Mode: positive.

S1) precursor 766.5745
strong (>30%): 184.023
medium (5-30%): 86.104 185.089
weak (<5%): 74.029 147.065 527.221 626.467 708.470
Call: Best ion formula, uncertain: C44H81NO7P+. Observed at 35.2 min.

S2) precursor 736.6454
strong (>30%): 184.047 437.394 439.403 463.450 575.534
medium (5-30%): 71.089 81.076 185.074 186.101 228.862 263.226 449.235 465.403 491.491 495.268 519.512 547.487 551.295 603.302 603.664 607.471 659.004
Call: Best ion formula, uncertain: C45H86NO6+. Observed at 35.3 min.

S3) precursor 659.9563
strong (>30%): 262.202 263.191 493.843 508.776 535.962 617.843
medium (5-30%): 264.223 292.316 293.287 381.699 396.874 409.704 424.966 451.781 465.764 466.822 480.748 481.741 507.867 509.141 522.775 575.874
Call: Reads as inorganic or metal-containing ion. (p = 0.65). Observed at 35.3 min.

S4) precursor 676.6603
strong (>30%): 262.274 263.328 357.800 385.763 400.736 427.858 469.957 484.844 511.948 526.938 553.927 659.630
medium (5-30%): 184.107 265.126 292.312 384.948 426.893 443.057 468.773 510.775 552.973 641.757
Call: Best ion formula, uncertain: C44H86NO3+. A better scan would help confirm this. Some main peaks are unassigned, so the spectrum may be mixed. Observed at 35.3 min.

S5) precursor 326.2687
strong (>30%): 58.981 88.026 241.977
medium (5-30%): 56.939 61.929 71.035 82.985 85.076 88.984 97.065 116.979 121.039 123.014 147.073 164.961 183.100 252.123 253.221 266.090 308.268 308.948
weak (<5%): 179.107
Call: Not annotated. Observed at 35.3 min.

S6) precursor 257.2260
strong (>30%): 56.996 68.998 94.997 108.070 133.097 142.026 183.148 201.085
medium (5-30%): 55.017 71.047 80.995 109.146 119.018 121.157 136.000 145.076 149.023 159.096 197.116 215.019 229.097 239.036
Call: Not annotated. Observed at 35.3 min.

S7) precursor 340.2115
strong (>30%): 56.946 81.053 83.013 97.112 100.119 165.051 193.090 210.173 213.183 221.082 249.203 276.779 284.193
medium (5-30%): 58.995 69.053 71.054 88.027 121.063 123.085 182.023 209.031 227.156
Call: Best ion formula, uncertain: C18H30NO5+. Observed at 35.3 min.

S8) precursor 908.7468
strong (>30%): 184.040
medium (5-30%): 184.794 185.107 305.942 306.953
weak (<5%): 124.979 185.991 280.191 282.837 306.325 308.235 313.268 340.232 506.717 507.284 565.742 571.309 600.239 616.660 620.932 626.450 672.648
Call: Best ion formula, uncertain: C54H103NO7P+. A better scan would help confirm this. Observed at 35.3 min.

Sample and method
Sample origin: Homo sapiens
Acquired on: Orbitrap Eclipse
Preparation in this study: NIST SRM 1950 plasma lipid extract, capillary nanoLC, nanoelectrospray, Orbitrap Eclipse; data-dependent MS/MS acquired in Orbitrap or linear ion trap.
Method: MS/MS in quadrupole linear ion trap
Material: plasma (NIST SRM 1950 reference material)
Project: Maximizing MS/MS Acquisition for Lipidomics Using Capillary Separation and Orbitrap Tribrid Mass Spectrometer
Tags: lipidomics, nanoLC, tribrid instrument
